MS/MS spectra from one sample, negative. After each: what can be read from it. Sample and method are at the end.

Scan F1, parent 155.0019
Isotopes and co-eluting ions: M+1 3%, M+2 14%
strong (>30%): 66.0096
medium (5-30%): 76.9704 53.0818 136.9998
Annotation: Ion formula probably C3H7O5S-. This scan alone may not settle the call. RT 1169 s. Collision energy 77.

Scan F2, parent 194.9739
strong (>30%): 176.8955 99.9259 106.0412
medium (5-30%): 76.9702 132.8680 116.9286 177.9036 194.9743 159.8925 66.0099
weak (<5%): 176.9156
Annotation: Likely inorganic or metal-containing ion. The spectrum may be mixed. RT 1167 s. Collision energy 77.

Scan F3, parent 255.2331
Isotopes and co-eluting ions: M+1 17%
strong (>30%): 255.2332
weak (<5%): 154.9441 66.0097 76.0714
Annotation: Composition C16H31O2-; not identified further. RT 1166 s. Collision energy 77.

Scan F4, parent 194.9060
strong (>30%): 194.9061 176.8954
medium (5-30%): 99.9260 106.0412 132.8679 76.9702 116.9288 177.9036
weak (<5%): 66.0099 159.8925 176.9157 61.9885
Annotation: Likely inorganic or metal-containing ion. RT 1169 s. Collision energy 77.

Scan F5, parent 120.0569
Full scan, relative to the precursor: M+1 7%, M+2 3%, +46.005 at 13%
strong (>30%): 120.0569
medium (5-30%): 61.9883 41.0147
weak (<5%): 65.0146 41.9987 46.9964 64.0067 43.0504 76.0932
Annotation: Composition C6H6N3-; not identified further. This scan alone may not settle the call. RT 1166 s. Collision energy 77.

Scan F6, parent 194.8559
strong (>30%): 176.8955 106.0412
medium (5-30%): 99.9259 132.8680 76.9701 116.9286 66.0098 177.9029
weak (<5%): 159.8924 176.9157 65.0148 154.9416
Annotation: Likely inorganic or metal-containing ion. The spectrum may be mixed. RT 1167 s. Collision energy 77.

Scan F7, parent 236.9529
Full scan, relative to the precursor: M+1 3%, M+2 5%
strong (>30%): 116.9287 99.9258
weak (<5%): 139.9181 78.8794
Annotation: Likely inorganic or metal-containing ion. RT 1168 s. Collision energy 77.

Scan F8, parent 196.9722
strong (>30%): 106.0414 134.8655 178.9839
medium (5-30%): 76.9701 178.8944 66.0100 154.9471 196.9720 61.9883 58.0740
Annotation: Likely inorganic or metal-containing ion. The spectrum may be mixed. RT 1168 s. Collision energy 77.

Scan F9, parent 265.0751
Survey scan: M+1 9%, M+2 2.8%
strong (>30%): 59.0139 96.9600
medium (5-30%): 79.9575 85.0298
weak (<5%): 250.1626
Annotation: Composition C10H17O6S-; not identified further. This scan alone may not settle the call. RT 1168 s. Collision energy 77.
Peak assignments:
59.0139 C2H3O2-
85.0298 C4H5O2-
96.9600 HO4S-

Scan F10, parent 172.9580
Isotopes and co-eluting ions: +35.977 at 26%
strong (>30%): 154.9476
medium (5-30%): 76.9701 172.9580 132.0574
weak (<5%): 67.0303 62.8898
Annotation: Ion formula probably C2H5O5S2-. This scan alone may not settle the call. RT 1167 s. Collision energy 77.
Peak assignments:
76.9701 CHO2S- loss of CH4O3S
154.9476 C2H3O4S2- loss of H2O
172.9580 C2H5O5S2- precursor

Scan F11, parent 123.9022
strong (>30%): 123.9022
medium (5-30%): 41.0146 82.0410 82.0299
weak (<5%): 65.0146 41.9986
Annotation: No annotation. RT 1166 s. Collision energy 77.

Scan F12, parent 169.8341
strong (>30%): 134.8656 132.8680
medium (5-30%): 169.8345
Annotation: Likely inorganic or metal-containing ion. RT 1168 s. Collision energy 77.

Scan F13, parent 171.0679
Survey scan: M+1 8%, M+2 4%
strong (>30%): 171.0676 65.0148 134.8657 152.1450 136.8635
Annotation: Composition C9H7N4-; not identified further. This scan alone may not settle the call. RT 1169 s. Collision energy 77.

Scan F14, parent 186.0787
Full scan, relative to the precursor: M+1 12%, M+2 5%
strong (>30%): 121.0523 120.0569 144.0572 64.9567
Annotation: C9H8N5-; most likely C9H9N5 as [M-H]-. No structure assigned. RT 1168 s. Collision energy 77.
Peak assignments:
120.0569 C6H6N3- loss of C3H2N2
121.0523 C5H5N4- loss of C4H3N
144.0572 C8H6N3- loss of CH2N2

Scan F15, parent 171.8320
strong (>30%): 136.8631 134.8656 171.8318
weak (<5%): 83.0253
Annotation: Likely inorganic or metal-containing ion. This scan alone may not settle the call. RT 1167 s. Collision energy 77.

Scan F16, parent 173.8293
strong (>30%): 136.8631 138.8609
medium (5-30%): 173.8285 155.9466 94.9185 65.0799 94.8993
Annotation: Likely inorganic or metal-containing ion. RT 1167 s. Collision energy 77.

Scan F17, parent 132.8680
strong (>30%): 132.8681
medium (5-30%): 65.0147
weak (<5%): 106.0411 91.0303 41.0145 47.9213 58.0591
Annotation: Unknown. RT 1168 s. Collision energy 77.

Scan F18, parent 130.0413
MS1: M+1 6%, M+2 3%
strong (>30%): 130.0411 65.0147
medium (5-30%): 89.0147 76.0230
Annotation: C7H4N3-; most likely C7H5N3 as [M-H]-. No structure assigned. RT 1167 s. Collision energy 77.
Peak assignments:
65.0147 C3HN2- loss of C4H3N
130.0411 C7H4N3- precursor
Structure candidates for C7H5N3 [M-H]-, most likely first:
2-(1,3-dihydropyrrol-2-ylidene)propanedinitrile, N#CC(C#N)=C1CC=CN1 14%
3,4,7-triazabicyclo[4.3.1]deca-1(10),2,4,6,8-pentaene, C1=NN=Cc2cc1ccn2 3%
3-(2-methylpyrazol-3-yl)prop-2-ynenitrile, Cn1nccc1C#CC#N 3%
other 80%

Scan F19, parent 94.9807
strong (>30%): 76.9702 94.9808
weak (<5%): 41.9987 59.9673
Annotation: Composition CH3O3S-; not identified further. This scan alone may not settle the call. RT 1167 s. Collision energy 77.
Peak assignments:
76.9702 CHO2S- loss of H2O
94.9808 CH3O3S- precursor
Structure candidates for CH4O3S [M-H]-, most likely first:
Methanesulfonic acid, CS(=O)(=O)O 23%
C=S(=O)(O)O 3%
other 74%

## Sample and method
Instrument: Thermo Orbitrap Exploris 240
Preparation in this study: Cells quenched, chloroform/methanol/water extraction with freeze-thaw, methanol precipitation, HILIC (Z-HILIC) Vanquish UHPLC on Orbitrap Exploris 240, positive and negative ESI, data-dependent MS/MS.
Run type: pooled QC
Run details: material: Bacterial cells
Data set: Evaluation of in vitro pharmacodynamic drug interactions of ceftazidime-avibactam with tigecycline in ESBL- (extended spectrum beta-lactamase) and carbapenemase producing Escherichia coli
